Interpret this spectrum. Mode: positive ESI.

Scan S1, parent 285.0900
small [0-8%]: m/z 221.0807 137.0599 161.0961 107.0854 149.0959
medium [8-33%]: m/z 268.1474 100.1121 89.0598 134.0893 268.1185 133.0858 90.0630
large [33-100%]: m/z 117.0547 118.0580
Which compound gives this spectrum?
By mass alone: 133.0858 C6H13O3+, 117.0547 C5H9O3+, 100.1121 C6H14N+, 89.0598 C4H9O2+. RT = 3.3 min

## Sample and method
Source given for the study: environmental samples
MS platform: Q Exactive
Study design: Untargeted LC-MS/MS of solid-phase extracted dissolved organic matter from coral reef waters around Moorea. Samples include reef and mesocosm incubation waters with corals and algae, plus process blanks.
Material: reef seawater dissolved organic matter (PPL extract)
Extract: solid-phase extraction (PPL)
Setting: coral reef, Moorea
Data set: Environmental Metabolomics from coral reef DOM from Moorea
